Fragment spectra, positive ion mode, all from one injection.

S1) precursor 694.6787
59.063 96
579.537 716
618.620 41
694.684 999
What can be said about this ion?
Likely inorganic or metal-containing ion. Retention 518 s.

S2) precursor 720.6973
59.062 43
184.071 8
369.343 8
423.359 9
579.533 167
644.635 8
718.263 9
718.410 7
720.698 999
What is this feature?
Ranked ion formulas (unconfirmed): C45H90N3O3+ 0.38. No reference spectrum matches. Retention 518 s.

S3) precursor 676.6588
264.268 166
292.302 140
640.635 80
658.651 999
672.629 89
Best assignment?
Tentatively the lipid Cer 44:2;O2 (C44H85NO3, [M+H]+). Retention 533 s.
Fragment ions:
m/z 264.268 C18H34N+
m/z 292.302 C20H38N+
m/z 658.651 C44H84NO2+ (H2O lost)

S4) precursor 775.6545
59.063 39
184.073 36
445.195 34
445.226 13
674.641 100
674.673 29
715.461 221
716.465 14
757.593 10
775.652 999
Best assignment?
Ion formula probably C47H87N2O6+. This ion alone may not settle the call. Retention 539 s.

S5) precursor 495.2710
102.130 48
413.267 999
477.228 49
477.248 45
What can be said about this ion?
Ranked ion formulas (unconfirmed): C25H39N2O8+ 0.10. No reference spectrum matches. Retention 545 s.

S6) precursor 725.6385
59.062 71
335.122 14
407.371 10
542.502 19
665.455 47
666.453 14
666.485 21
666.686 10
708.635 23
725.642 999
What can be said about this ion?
Ion formula probably C43H85N2O6+. This ion alone may not settle the call. Retention 548 s.

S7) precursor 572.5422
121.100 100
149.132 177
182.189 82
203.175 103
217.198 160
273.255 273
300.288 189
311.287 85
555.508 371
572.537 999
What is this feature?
Ion formula probably C38H70NO2+. Retention 550 s.

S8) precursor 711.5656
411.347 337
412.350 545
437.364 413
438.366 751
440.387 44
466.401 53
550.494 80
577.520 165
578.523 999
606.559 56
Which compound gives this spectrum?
Ion formula probably C47H76NaO3+. This ion alone may not settle the call. Retention 551 s.

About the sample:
Sample origin: Homo sapiens
Method: reversed-phase LC-MS QTOF positive mode
Neuropathy: no neuropathy
Material: plasma
Clinical group: Diabetic
Dataset: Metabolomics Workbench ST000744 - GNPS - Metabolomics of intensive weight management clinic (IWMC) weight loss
